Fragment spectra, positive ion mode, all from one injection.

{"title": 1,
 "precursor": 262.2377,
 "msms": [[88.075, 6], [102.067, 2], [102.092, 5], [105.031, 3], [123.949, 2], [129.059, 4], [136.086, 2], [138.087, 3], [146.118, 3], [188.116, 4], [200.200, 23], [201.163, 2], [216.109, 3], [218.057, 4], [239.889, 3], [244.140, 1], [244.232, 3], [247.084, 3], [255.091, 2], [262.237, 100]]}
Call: The ion is C14H32NO3+. A better scan would help confirm this. RT 2.5 min.

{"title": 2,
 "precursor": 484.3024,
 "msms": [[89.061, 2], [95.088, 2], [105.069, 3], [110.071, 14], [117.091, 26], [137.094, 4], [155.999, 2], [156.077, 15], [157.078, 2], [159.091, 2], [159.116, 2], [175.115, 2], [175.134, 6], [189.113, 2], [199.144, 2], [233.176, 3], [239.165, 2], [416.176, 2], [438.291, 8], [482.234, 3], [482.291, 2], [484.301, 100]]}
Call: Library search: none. No formula scored well. Small ions: 156.077 C6H10N3O2+, 117.091 C6H13O2+, 110.071 C5H8N3+. RT 2.9 min.

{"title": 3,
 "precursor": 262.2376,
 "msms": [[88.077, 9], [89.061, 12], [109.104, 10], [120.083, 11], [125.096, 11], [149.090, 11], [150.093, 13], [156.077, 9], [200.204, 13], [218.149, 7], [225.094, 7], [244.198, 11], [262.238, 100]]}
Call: The ion is C14H32NO3+. A better scan would help confirm this. RT 2.6 min.

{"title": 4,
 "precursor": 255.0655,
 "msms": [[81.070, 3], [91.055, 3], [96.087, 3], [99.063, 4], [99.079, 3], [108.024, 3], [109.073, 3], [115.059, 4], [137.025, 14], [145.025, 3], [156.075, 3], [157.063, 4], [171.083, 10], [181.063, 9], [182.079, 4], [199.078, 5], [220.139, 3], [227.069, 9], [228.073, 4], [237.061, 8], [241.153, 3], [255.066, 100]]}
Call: Ion formula probably C15H11O4+. RT 2.8 min.

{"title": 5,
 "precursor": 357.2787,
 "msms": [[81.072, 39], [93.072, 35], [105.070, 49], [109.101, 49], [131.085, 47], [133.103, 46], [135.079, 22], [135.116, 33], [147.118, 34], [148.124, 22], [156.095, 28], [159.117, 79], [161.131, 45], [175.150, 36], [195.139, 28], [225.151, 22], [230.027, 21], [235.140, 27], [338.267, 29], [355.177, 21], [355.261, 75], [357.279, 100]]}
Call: The ion is C24H37O2+. RT 2.9 min.

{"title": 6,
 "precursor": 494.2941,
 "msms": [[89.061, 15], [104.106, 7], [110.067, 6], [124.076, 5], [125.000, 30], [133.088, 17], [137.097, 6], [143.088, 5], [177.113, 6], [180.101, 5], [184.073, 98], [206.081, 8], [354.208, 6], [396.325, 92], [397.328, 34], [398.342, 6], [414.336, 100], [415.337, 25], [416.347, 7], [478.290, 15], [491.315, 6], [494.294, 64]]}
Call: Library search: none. No formula scored well. Losses from the precursor: SO3 to 414.336. Small ions: 124.076 C7H10NO+. RT 2.7 min.

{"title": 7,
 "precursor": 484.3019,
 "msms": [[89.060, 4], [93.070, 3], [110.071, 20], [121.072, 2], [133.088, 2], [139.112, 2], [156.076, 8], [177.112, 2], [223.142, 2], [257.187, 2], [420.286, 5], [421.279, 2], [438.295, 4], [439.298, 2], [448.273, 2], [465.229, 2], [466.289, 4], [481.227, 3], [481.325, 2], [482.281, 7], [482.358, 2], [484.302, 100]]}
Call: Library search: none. No formula scored well. Losses from the precursor: CH2O2 + H2O to 420.286. Small ions: 110.071 C5H8N3+, 93.070 C7H9+, 89.060 C4H9O2+. RT 2.8 min.

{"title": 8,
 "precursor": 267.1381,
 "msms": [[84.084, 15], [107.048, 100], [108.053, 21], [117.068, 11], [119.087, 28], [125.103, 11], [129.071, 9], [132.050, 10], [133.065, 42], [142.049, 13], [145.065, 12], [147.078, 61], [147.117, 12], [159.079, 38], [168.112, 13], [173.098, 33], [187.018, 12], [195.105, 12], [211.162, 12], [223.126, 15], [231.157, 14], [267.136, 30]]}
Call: The ion is C18H19O2+. RT 2.8 min.

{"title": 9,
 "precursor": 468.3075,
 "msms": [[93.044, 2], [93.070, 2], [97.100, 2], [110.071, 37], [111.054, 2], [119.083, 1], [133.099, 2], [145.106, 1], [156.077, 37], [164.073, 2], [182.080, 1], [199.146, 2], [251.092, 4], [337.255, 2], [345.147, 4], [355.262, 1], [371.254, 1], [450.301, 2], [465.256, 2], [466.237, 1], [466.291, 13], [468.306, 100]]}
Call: Ion formula probably C24H42N3O6+. Estimated probability 0.57. RT 2.8 min.
Structure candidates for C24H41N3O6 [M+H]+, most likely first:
- CCCCCCCCC1OOC(CCCCCCCC(=O)NC(Cc2cnc[nH]2)C(=O)O)O1 (in silico) (0.10)
- not listed (0.90)

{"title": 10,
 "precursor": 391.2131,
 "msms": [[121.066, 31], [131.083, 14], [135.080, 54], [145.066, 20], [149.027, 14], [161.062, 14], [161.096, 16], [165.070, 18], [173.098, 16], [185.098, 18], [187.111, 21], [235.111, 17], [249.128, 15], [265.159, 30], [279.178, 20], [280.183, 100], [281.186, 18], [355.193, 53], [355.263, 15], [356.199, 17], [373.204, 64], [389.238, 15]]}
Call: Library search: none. No formula scored well. Losses from the precursor: H2O to 373.204, 2 H2O to 355.193. RT 2.8 min.

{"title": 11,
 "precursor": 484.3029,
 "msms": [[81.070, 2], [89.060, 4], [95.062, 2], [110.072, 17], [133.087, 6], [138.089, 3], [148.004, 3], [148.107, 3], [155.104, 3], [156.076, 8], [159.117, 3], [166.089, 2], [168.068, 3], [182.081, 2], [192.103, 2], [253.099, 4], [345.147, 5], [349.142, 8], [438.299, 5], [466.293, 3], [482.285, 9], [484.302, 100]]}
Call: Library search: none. No formula scored well. Losses from the precursor: H2O to 466.293, CH2O2 to 438.299. Small ions: 159.117 C12H15+, 89.060 C4H9O2+, 81.070 C6H9+. RT 2.7 min.

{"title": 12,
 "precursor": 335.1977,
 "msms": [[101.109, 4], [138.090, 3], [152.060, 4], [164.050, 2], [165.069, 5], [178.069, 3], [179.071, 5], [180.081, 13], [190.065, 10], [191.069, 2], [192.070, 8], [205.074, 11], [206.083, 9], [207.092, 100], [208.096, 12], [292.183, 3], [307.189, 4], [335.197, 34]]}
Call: Likely CN1CCN(Cc2ccc(-c3ccccc3-c3nn[nH]n3)cc2)CC1 (C19H22N6, [M+H]+). Likely class: Benzene and substituted derivatives. Estimated probability 0.73. RT 2.6 min.
Structure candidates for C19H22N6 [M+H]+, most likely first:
- CN1CCN(Cc2ccc(-c3ccccc3-c3nn[nH]n3)cc2)CC1 (0.73)
- CCCCC(N)=NCc1ccc(-c2ccccc2-c2nn[nH]n2)cc1 (0.03)
- not listed (0.24)

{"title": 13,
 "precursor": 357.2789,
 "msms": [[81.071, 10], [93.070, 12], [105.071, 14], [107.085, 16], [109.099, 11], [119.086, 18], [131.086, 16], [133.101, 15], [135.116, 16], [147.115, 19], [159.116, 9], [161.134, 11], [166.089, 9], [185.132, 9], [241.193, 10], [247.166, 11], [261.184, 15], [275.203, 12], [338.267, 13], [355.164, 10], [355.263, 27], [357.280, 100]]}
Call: The ion is C24H37O2+. RT 2.9 min.

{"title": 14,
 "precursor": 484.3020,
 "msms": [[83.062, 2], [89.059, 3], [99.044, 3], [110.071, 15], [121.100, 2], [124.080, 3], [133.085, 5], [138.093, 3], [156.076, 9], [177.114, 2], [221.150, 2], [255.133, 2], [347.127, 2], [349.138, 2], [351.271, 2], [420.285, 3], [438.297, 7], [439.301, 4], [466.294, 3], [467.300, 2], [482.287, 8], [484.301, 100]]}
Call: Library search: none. No formula scored well. Losses from the precursor: CH2O2 to 438.297. Small ions: 110.071 C5H8N3+, 99.044 C5H7O2+, 89.059 C4H9O2+. RT 2.7 min.

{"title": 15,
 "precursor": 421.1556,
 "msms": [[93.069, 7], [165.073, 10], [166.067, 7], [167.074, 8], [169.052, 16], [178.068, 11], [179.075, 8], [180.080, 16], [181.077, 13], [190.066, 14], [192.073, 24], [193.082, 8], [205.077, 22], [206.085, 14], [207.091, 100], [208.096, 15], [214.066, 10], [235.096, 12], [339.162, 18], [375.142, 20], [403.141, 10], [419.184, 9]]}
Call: Tentatively Losartan Carboxaldehyde, CCCCc1nc(Cl)c(C=O)n1Cc1ccc(-c2ccccc2-c2nn[nH]n2)cc1 (C22H21ClN6O, [M+H]+). Likely class: Azoles. Estimated probability 0.56. RT 2.9 min.
Structure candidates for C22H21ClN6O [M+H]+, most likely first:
- Losartan Carboxaldehyde, CCCCc1nc(Cl)c(C=O)n1Cc1ccc(-c2ccccc2-c2nn[nH]n2)cc1 (0.56)
- not listed (0.44)

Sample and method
Source: Homo sapiens
Mass spectrometer: maXis
Study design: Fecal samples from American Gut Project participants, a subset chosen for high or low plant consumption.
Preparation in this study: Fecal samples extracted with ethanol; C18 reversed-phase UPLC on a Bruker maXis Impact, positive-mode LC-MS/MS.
Extract: ethanol
Method: C18 RP-UPLC, Bruker maXis Impact, positive mode
Material: feces
Dataset: AGP high/low plant consumption subset
Tags: fecal, human
MassIVE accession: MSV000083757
